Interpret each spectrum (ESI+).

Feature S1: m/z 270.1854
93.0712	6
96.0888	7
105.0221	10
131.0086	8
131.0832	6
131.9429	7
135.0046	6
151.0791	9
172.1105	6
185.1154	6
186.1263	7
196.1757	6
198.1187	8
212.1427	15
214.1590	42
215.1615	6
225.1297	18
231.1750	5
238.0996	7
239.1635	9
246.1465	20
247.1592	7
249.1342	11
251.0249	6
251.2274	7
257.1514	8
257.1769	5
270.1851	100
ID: Ion formula probably C18H24NO+. Retention time: 481 s.

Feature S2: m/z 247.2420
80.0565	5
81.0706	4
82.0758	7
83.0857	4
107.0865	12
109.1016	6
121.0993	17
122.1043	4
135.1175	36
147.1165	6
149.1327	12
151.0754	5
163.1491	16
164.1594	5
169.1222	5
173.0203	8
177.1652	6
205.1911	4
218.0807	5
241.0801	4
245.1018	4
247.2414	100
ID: Composition C18H31+; not identified further. Retention time: 491 s.

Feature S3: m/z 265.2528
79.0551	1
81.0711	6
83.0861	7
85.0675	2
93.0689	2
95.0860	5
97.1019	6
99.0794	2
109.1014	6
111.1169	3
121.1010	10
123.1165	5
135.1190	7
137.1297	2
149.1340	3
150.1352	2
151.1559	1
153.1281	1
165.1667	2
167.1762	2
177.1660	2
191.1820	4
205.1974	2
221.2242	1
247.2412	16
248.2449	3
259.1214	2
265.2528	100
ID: Composition C18H33O+; not identified further. A better scan would help confirm this. Confidence 0.98. Retention time: 492 s.
Peak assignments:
- 79.0551 = C6H7+
- 83.0861 = C6H11+
- 93.0689 = C7H9+
- 95.0860 = C7H11+
- 97.1019 = C7H13+
- 99.0794 = C6H11O+
- 109.1014 = C8H13+
- 111.1169 = C8H15+
- 121.1010 = C9H13+
- 123.1165 = C9H15+
- 153.1281 = C10H17O+
- 247.2412 = C18H31+ (loss of H2O)
- 265.2528 = precursor

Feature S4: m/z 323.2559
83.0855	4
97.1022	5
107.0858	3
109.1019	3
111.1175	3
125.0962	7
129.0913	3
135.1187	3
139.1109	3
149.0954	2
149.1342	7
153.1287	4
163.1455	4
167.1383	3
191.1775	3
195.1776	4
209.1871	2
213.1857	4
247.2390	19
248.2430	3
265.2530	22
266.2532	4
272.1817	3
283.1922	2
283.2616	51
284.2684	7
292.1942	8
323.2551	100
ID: Ion formula probably C18H36NaO3+. Retention time: 490 s.

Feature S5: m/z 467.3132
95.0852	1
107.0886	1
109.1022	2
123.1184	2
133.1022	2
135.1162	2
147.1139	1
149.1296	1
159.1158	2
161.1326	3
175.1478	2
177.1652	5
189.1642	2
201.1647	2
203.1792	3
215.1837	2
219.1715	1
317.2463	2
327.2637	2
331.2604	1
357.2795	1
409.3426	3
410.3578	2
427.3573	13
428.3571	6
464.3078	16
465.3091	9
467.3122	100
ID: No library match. No confident formula. By mass alone: 161.1326 C12H17+, 135.1162 C10H15+, 95.0852 C7H11+. Retention time: 490 s.

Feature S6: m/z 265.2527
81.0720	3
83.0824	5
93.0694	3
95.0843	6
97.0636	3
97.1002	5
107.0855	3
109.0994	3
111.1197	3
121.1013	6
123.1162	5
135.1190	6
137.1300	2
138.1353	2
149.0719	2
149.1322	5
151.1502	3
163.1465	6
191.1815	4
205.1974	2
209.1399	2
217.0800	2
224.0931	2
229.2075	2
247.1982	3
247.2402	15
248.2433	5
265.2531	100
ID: Composition C18H33O+; not identified further. A better scan would help confirm this. Retention time: 493 s.

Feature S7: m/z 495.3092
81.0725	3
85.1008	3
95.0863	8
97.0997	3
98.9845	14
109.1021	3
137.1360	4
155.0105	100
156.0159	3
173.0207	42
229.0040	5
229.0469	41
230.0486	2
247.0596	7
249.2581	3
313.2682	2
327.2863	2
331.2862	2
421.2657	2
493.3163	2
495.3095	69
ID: Probably LPG O-18:2, C24H47O8P, as [M+H]+. Confidence 0.73. Retention time: 484 s.
Peak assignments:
- 95.0863 = C7H11+
- 98.9845 = H4O4P+
- 155.0105 = C3H8O5P+
- 173.0207 = C3H10O6P+
- 229.0469 = C6H14O7P+
- 495.3095 = precursor

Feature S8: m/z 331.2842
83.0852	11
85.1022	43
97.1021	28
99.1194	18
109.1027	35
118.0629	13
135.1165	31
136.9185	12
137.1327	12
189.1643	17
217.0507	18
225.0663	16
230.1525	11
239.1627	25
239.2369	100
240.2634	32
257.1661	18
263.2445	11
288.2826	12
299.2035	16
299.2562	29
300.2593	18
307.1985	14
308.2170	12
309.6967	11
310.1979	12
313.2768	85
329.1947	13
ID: Likely formula C19H38O4 ([M+H]+, ion C19H39O4+). Retention time: 484 s.

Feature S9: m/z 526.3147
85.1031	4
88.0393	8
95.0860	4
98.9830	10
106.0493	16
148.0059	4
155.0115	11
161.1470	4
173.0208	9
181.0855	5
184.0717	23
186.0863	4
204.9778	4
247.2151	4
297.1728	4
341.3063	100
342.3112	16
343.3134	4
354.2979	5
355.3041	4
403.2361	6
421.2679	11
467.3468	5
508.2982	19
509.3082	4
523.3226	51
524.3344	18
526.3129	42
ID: Composition C24H49NO9P+; not identified further. Retention time: 486 s.

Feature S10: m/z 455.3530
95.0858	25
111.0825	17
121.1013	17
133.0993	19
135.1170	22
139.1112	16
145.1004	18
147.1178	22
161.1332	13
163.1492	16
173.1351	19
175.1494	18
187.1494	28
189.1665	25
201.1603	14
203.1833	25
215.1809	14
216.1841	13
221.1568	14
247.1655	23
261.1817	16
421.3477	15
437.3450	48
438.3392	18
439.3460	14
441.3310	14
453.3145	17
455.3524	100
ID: Composition C30H47O3+; not identified further. Retention time: 482 s.

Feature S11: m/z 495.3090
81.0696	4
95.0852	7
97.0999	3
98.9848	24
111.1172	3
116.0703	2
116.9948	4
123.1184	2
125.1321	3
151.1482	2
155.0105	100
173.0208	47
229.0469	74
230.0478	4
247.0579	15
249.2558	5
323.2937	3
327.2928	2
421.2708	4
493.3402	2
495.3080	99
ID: Probably LPG O-18:2, C24H47O8P, as [M+H]+. Confidence 0.75. Retention time: 485 s.
Peak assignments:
- 95.0852 = C7H11+
- 98.9848 = H4O4P+
- 155.0105 = C3H8O5P+
- 173.0208 = C3H10O6P+
- 229.0469 = C6H14O7P+
- 247.0579 = C6H16O8P+
- 421.2708 = C21H42O6P+ (loss of C3H6O2)
- 495.3080 = precursor

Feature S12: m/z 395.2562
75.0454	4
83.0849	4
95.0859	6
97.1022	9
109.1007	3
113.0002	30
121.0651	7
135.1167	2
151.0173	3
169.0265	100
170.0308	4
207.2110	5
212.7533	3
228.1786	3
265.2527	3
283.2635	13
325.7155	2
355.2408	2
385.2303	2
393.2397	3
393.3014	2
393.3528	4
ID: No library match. No confident formula. By mass alone: 121.0651 C8H9O+, 95.0859 C7H11+. Retention time: 495 s.

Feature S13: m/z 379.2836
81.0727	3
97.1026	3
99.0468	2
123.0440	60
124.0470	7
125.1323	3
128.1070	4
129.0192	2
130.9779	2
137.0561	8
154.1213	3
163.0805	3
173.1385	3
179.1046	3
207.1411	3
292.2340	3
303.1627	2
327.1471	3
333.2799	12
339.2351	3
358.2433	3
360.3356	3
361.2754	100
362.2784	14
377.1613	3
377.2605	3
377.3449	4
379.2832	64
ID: Composition C23H39O4+; not identified further. A better scan would help confirm this. Retention time: 488 s.

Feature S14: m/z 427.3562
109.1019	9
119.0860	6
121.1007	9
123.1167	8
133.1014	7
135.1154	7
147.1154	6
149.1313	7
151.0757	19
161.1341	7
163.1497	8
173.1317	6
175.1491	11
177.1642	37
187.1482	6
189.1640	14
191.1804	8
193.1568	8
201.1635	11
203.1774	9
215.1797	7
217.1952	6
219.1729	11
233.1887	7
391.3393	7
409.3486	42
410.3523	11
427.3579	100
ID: Composition C29H47O2+; not identified further. A better scan would help confirm this. Retention time: 488 s.

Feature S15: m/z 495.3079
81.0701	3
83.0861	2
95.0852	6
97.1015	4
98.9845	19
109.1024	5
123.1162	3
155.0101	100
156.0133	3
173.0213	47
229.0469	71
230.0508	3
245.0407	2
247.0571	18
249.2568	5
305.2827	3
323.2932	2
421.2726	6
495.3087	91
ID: Probably LPG O-18:2, C24H47O8P, as [M+H]+. Confidence 0.75. Retention time: 486 s.
Peak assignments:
- 95.0852 = C7H11+
- 98.9845 = H4O4P+
- 155.0101 = C3H8O5P+
- 173.0213 = C3H10O6P+
- 229.0469 = C6H14O7P+
- 247.0571 = C6H16O8P+
- 249.2568 = C18H33+
- 421.2726 = C21H42O6P+ (loss of C3H6O2)

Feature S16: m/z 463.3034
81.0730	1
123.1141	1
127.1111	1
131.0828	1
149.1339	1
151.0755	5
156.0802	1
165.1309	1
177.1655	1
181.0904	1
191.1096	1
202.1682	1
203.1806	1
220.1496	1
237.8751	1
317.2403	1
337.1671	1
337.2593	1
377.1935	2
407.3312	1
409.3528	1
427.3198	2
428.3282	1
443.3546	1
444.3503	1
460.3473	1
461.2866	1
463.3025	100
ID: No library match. No confident formula. By mass alone: 156.0802 C11H10N+, 151.0755 C9H11O2+. Retention time: 489 s.

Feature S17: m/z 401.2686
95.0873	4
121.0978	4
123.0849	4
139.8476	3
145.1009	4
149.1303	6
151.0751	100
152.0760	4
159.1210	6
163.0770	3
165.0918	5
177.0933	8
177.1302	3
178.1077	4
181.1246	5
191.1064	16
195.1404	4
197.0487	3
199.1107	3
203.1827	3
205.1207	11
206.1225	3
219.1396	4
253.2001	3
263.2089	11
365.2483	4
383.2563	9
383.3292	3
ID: Likely formula C25H36O4 ([M+H]+, ion C25H37O4+). A better scan would help confirm this. Confidence 0.82. Retention time: 483 s.
Peak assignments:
- 151.0751 = C9H11O2+
- 165.0918 = C10H13O2+
- 191.1064 = C12H15O2+
- 365.2483 = C25H33O2+ (loss of 2 H2O)
- 383.2563 = C25H35O3+ (loss of H2O)
Structure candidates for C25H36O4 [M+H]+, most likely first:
- 11'-carboxy-gamma-tocotrienol, CC(=CCCC1(C)CCc2cc(O)c(C)c(C)c2O1)CCC=C(C)CCC(=O)O: 0.39
- CCOC(=O)C(=CCCC(C)=CCc1cc(OC)ccc1OC)CCC=C(C)C: 0.03
- something else: 0.58

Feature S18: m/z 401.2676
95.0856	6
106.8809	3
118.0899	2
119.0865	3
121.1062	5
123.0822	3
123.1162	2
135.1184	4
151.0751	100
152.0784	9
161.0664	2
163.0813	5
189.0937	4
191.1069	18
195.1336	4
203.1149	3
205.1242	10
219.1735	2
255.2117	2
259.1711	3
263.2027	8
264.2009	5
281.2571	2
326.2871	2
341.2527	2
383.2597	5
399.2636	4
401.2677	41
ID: Tentatively 11'-carboxy-gamma-tocotrienol, CC(=CCCC1(C)CCc2cc(O)c(C)c(C)c2O1)CCC=C(C)CCC(=O)O (C25H36O4, [M+H]+). Confidence 0.50. Retention time: 482 s.
Peak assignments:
- 95.0856 = C7H11+
- 151.0751 = C9H11O2+
- 191.1069 = C12H15O2+
- 401.2677 = precursor
Structure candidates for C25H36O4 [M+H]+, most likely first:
- 11'-carboxy-gamma-tocotrienol, CC(=CCCC1(C)CCc2cc(O)c(C)c(C)c2O1)CCC=C(C)CCC(=O)O: 0.50
- something else: 0.50

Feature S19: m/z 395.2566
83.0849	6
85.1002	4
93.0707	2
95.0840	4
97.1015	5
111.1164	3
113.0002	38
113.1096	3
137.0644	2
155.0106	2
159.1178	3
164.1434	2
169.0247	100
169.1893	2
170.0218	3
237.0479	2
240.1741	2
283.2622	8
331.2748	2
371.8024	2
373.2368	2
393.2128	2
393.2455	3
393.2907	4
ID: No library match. No confident formula. By mass alone: 169.0247 C6H5N2O4+, 97.1015 C7H13+, 83.0849 C6H11+. Retention time: 496 s.

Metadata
Sample origin: Mus musculus
Instrument: maXis
Preparation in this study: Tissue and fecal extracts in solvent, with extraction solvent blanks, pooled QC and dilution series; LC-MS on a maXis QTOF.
Treatment: saline control
Material: cecum
Data set: CalTech murine model autism study
Tags: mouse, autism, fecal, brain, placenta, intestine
